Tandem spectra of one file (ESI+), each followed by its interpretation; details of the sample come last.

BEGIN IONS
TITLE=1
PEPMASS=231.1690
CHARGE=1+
231.1690 70 C11H23N2O3+ precursor
214.1416 14 C11H20NO3+ (loss of NH3)
199.1510 100
198.1477 9
186.1116 10 C9H16NO3+ (loss of C2H7N)
185.1640 20 C10H21N2O+ (loss of CH2O2)
168.1007 7 C9H14NO2+ (loss of C2H9NO)
132.1011 58 C6H14NO2+ (loss of C5H9NO)
86.0960 60 C5H12N+
85.0645 9 C5H9O+
END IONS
C11H23N2O3+; most likely C11H22N2O3 as [M+H]+. No structure assigned. Likely class: Carboxylic acids and derivatives. Observed at 1.8 min.

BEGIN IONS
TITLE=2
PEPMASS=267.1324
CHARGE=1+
267.1324 32 C13H19N2O4+ precursor
249.1221 12 C13H17N2O3+ (loss of H2O)
238.9150 7
221.1273 20 C12H17N2O2+ (loss of CH2O2)
220.9047 29
210.9214 5
166.0853 93 C9H12NO2+
155.0462 10
120.0801 64 C8H10N+
98.9836 100
END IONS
The ion is C13H19N2O4+. This scan alone may not settle the call. Observed at 1.8 min.

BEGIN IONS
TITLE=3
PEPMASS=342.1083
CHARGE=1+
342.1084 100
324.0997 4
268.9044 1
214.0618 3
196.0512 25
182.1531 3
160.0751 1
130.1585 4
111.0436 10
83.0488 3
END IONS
Mass differences fit C6H10O4 to 196.0512. Ranked ion formulas (unconfirmed): C15H21NO6P+ (score 0.82, explains 68%); C16H21ClNO5+ (score 0.17, explains 68%). Top candidate: [M+H]+ of C15H20NO6P. If C15H21NO6P+: fragment formulas: 214.0618 C9H13NO3P+, 111.0436 C6H7O2+, 83.0488 C5H7O+. Observed at 2.0 min.

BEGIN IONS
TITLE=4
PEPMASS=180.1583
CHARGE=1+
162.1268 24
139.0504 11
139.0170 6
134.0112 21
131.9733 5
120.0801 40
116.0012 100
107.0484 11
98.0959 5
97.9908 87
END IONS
No confident match or formula. Observed at 2.0 min.

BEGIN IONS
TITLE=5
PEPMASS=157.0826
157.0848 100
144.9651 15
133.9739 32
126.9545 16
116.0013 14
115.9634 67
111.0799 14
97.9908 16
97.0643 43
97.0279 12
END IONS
By mass alone: 97.0279 C5H5O2+. Observed at 2.1 min.

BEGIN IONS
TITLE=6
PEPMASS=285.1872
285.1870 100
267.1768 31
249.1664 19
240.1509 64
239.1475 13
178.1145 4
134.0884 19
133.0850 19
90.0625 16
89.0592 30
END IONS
Mass differences fit H2O to 267.1768, 2 H2O to 249.1664. By mass alone: 89.0592 C4H9O2+. Often a marker: 89.0592 (polyethylene glycol unit); isomers are possible. Observed at 2.2 min.

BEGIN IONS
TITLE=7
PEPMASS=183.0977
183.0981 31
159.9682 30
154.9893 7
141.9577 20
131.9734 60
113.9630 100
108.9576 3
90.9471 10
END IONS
Reads as inorganic or metal-containing ion. Observed at 2.2 min.

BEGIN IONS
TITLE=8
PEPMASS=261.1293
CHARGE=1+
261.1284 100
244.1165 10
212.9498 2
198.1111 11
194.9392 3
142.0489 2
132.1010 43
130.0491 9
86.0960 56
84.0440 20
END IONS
Unknown. Observed at 2.3 min.

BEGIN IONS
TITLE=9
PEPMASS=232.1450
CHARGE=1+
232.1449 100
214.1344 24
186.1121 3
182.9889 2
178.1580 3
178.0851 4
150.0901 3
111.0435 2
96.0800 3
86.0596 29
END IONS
Mass differences fit H2O to 214.1344. By mass alone: 150.0901 C9H12NO+, 96.0800 C6H10N+, 86.0596 C4H8NO+. Observed at 2.4 min.

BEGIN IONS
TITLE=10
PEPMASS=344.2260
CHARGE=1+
263.1468 20 C12H23O6+ (loss of C2H11NO2)
175.0955 45 C8H15O4+
157.0852 4
133.0852 6 C6H13O3+ from *CCOCCOCCO
131.0697 7 C6H11O3+
116.0699 5
100.1115 10
89.0590 9 C4H9O2+ from *CCOCCO
87.0436 100 C4H7O2+
86.0961 7
END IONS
[M+NH4]+ of C14H30O8, probably heptaethylene glycol, OCCOCCOCCOCCOCCOCCOCCO. Likely class: Organooxygen compounds. This scan alone may not settle the call. Observed at 2.5 min.
Chance of each structure for C14H30O8 [M+NH4]+: heptaethylene glycol, OCCOCCOCCOCCOCCOCCOCCO, p=0.75; something else, p=0.25

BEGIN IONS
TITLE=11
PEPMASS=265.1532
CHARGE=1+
265.1546 34 C14H21N2O3+ precursor
248.1035 4
219.1477 5 C13H19N2O+ (loss of CH2O2)
166.0853 100 C9H12NO2+ (loss of C5H9NO)
120.0801 65 C8H10N+
100.0751 4 C5H10NO+
END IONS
Tentatively 2-(5-aminopentanoylamino)-3-phenylpropanoic acid, NCCCCC(=O)NC(Cc1ccccc1)C(=O)O or a related isomer (C14H20N2O3, [M+H]+). Observed at 2.6 min.
Chance of each structure for C14H20N2O3 [M+H]+: 2-(5-aminopentanoylamino)-3-phenylpropanoic acid, NCCCCC(=O)NC(Cc1ccccc1)C(=O)O, p=0.24; 2-(4-aminopentanoylamino)-3-phenylpropanoic acid, CC(N)CCC(=O)NC(Cc1ccccc1)C(=O)O, p=0.11; 2-[(4-amino-2-methylbutanoyl)amino]-3-phenylpropanoic acid, CC(CCN)C(=O)NC(Cc1ccccc1)C(=O)O, p=0.04; something else, p=0.61

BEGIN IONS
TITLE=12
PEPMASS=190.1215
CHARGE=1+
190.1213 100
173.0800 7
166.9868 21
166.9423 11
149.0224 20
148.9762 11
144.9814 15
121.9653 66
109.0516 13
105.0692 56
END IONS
The ion is C12H16NO+. Observed at 2.6 min.

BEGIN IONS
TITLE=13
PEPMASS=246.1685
223.0466 9
211.0955 9
205.0373 8
201.1588 9
183.1005 29 C10H15O3+ (loss of C2H9NO)
165.0900 8 C10H13O2+ (loss of C2H11NO2)
149.0111 6
100.0751 47 C5H10NO+
87.0992 64
86.0960 100 C5H12N+
END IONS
Best ion formula, uncertain: C12H24NO4+. Observed at 2.9 min.

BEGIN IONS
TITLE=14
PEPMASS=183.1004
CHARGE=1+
183.1003 51 C10H15O3+ precursor
165.0900 76 C10H13O2+ (loss of H2O)
137.0952 59 C9H13O+ (loss of CH2O2)
131.9734 58
125.0589 90 C7H9O2+ (loss of C3H6O)
123.0796 51 C8H11O+ (loss of C2H4O2)
113.9630 100
99.0434 63 C5H7O2+ (loss of C5H8O)
97.0642 31 C6H9O+ (loss of C4H6O2)
95.0849 31 C7H11+ (loss of C3H4O3)
END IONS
C10H15O3+; most likely C10H14O3 as [M+H]+. No structure assigned. Observed at 2.9 min.

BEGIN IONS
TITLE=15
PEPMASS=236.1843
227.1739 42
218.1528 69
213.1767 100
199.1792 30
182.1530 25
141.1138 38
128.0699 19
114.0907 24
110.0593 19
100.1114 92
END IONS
Mass differences fit 3 H2O to 182.1530. By mass alone: 100.1114 C6H14N+. Observed at 2.9 min.

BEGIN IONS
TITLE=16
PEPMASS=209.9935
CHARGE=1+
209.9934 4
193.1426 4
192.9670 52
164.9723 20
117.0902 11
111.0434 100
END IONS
Mass differences fit NH3 to 192.9670, CH3NO to 164.9723. Observed at 2.9 min.

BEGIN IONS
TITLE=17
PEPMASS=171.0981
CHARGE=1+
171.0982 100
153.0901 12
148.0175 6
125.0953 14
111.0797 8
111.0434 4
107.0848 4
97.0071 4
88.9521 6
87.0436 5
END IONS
By mass alone: 111.0434 C6H7O2+. Observed at 2.9 min.

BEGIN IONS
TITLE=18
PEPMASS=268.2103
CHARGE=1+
223.1527 100 C10H23O5+ (loss of C2H7N)
191.0901 14
165.1114 9 C7H17O4+
159.0643 10
147.1006 25 C7H15O3+
117.0539 12 C5H9O3+
107.0695 8 C4H11O3+
103.0747 47 C5H11O2+
89.0592 51 C4H9O2+
75.0439 8 C3H7O2+
END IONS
C12H30NO5+; most likely C12H26O5 as [M+NH4]+. No structure assigned. Observed at 3.0 min.

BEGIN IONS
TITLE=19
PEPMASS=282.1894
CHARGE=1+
264.1587 17
259.0481 18
237.1318 36 C10H21O6+ (loss of C2H7N)
217.9989 14
205.0706 23
138.0905 26
137.0827 15
134.0594 14
117.0540 40 C5H9O3+
87.0436 100 C4H7O2+
END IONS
Best ion formula, uncertain: C12H28NO6+. Observed at 3.0 min.

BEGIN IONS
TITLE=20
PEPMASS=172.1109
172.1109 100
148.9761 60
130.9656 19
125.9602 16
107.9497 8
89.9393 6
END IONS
Reads as inorganic or metal-containing ion. Observed at 3.1 min.

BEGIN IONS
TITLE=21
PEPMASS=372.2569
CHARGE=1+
372.2593 15 C16H38NO8+ precursor
355.2393 6
327.1993 87 C14H31O8+ (loss of C2H7N)
239.1478 8 C10H23O6+
211.1509 10
210.1479 6
177.1110 28 C8H17O4+
133.0851 100 C6H13O3+
103.0381 6 C4H7O3+
89.0592 94 C4H9O2+
END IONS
C16H38NO8+; most likely C16H34O8 as [M+NH4]+. No structure assigned. Observed at 3.1 min.
Chance of each structure for C16H34O8 [M+NH4]+: CCOCCOCCOCCOCCOCCOCCOCCO, p=0.30; CCC(O)COCCOCCOCCOCCOCCOCCO, p=0.05; something else, p=0.65

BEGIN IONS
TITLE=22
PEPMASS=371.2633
371.2631 31 C18H35N4O4+ precursor
354.2366 42 C18H32N3O4+ (loss of NH3)
337.2101 33
244.2006 18 C12H26N3O2+ from *NCCCCCCNC(=O)CCCCC(N)=O
227.1741 25 C12H23N2O2+ from *CCCCCCNC(=O)CCCCC(N)=O
210.1475 100 C12H20NO2+
209.1634 8 C12H21N2O+
182.1528 21 C11H20NO+
128.0698 18 C6H10NO2+ from *C(=O)CCCCC(N)=O
100.1115 14 C6H14N+
END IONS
[M+H]+ of C18H34N4O4, probably N'-[6-[(6-amino-6-oxohexanoyl)amino]hexyl]hexanediamide, NC(=O)CCCCC(=O)NCCCCCCNC(=O)CCCCC(N)=O. Observed at 3.2 min.
Chance of each structure for C18H34N4O4 [M+H]+: N'-[6-[(6-amino-6-oxohexanoyl)amino]hexyl]hexanediamide, NC(=O)CCCCC(=O)NCCCCCCNC(=O)CCCCC(N)=O, p=0.76; something else, p=0.24

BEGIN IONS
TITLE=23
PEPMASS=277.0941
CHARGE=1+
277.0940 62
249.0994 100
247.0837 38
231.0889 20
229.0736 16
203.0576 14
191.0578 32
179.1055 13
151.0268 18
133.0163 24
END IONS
Reads as calcium adduct ion (CaC10H21O6+). Observed at 3.2 min.

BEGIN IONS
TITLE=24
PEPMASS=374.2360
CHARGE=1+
307.1736 6 C14H27O7+ (loss of CH9NO2)
219.1213 14
177.1111 4
175.0953 8 C8H15O4+
133.0850 12 C6H13O3+
131.0694 28 C6H11O3+
113.0589 8 C6H9O2+
89.0591 23 C4H9O2+
87.0435 100 C4H7O2+
86.0959 7
END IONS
Best ion formula, uncertain: C15H36NO9+. Observed at 3.2 min.
Chance of each structure for C15H32O9 [M+NH4]+: COC(O)COCCOCCOCCOCCOCCOCCO, p=0.41; something else, p=0.59

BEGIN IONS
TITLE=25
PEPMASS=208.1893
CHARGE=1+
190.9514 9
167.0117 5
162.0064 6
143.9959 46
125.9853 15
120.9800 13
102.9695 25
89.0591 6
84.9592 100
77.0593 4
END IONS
Best ion formula, uncertain: C10H26NO3+. The call may need more than this one scan. Much of the strong signal is not assigned to this ion. Observed at 3.3 min.

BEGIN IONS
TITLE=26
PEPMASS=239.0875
239.0876 12 C10H16NaO5+ precursor
221.1151 4
195.0977 7 C9H16NaO3+ (loss of CO2)
194.1451 5
179.1053 3
177.0876 22 C9H14NaO2+ (loss of CH2O3)
117.0900 3
107.0460 100 C5H8NaO+
89.0592 5 C4H9O2+
END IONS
C10H16NaO5+; most likely C10H16O5 as [M+Na]+. No structure assigned. Observed at 3.3 min.

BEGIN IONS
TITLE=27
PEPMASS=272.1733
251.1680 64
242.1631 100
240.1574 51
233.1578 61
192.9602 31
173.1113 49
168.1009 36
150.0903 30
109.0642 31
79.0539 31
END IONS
Mass differences fit CH2O to 242.1631. By mass alone: 150.0903 C9H12NO+, 109.0642 C7H9O+, 79.0539 C6H7+. Observed at 3.3 min.

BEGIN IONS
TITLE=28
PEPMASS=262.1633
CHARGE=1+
199.0949 35 C10H15O4+ (loss of C2H9NO)
155.1056 100 C9H15O2+
153.0907 6 C9H13O2+
141.0536 40 C7H9O3+
137.0958 6 C9H13O+
113.0953 30 C7H13O+
109.0641 13 C7H9O+
97.0641 71 C6H9O+
95.0849 21 C7H11+
83.0850 19 C6H11+
END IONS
C12H24NO5+; most likely C12H20O5 as [M+NH4]+. No structure assigned. Observed at 3.4 min.

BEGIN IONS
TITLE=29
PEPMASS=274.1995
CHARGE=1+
229.1418 21 C12H21O4+ (loss of C2H7N)
211.1313 100 C12H19O3+ (loss of C2H9NO)
207.9710 10
169.1213 26 C10H17O2+
153.0899 86
151.1109 32
109.0640 22 C7H9O+
99.0433 43 C5H7O2+
95.0485 40 C6H7O+
93.0694 9 C7H9+
END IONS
Best ion formula, uncertain: C14H28NO4+. This ion alone may not settle the call. Observed at 3.4 min.

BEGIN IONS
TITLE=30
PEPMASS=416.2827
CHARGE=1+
416.2829 17 C18H42NO9+ precursor
371.2252 63 C16H35O9+ (loss of C2H7N)
327.1992 6 C14H31O8+ (loss of C4H11NO)
283.1732 6 C12H27O7+
221.1370 5 C10H21O5+
177.1109 34 C8H17O4+
133.0850 95 C6H13O3+
89.0592 100 C4H9O2+
87.0435 4 C4H7O2+
END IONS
C18H42NO9+; most likely C18H38O9 as [M+NH4]+. No structure assigned. Observed at 3.4 min.
Chance of each structure for C18H38O9 [M+NH4]+: 3,6,9,12,15,18,21,24-octaoxahexacosan-1-ol, CCOCCOCCOCCOCCOCCOCCOCCOCCO, p=0.41; something else, p=0.59

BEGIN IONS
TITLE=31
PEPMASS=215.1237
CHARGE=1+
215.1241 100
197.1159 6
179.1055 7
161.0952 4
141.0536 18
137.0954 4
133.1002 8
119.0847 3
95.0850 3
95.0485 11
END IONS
The ion is C9H20NaO4+. This ion alone may not settle the call. Observed at 3.4 min.

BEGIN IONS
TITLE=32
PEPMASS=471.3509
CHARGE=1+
471.3510 100 C24H47N4O5+ precursor
453.3407 9 C24H45N4O4+ (loss of H2O)
337.2101 3
245.1844 4 C12H25N2O3+
228.1579 4 C12H22NO3+
227.1740 5 C12H23N2O2+
210.1474 21 C12H20NO2+
209.1635 15 C12H21N2O+
182.1528 5 C11H20NO+
100.1114 30 C6H14N+
END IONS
Tentatively NCCCCCCNC(=O)CCCCC(=O)NCCCCCCNC(=O)CCCCC(=O)O or a related isomer (C24H46N4O5, [M+H]+). Observed at 3.4 min.
Chance of each structure for C24H46N4O5 [M+H]+: NCCCCCCNC(=O)CCCCC(=O)NCCCCCCNC(=O)CCCCC(=O)O, p=0.40; something else, p=0.60

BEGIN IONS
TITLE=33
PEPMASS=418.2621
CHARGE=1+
418.2591 7 C17H40NO10+ precursor
351.1991 5 C16H31O8+ (loss of CH9NO2)
177.1111 5 C8H17O4+
175.0953 13 C8H15O4+
157.0846 4
133.0850 18 C6H13O3+
131.0694 18 C6H11O3+
113.0588 10 C6H9O2+
89.0591 29 C4H9O2+
87.0435 100 C4H7O2+
END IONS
Tentatively COC(O)COCCOCCOCCOCCOCCOCCOCCO or a related isomer (C17H36O10, [M+NH4]+). Observed at 3.5 min.
Chance of each structure for C17H36O10 [M+NH4]+: COC(O)COCCOCCOCCOCCOCCOCCOCCO, p=0.17; something else, p=0.83

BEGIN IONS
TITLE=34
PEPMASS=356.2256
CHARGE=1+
356.2258 33 C15H34NO8+ precursor
311.1678 47 C13H27O8+ (loss of C2H7N)
177.1108 8 C8H17O4+
145.0849 9 C7H13O3+
133.0850 26 C6H13O3+
117.0538 100 C5H9O3+
114.0907 12
101.0591 30 C5H9O2+
89.0591 30 C4H9O2+
85.0643 10 C5H9O+
END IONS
C15H34NO8+; most likely C15H30O8 as [M+NH4]+. No structure assigned. Observed at 3.5 min.
Chance of each structure for C15H30O8 [M+NH4]+: CCOC(=O)CCOCCOCCOCCOCCOCCO, p=0.49; something else, p=0.51

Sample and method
Source given for the study: environmental samples
Instrument: Q Exactive
Bloom: 2
Time: time point B
Material: sea spray aerosol
Setting: BEAST 2018 mesocosm experiment
Study: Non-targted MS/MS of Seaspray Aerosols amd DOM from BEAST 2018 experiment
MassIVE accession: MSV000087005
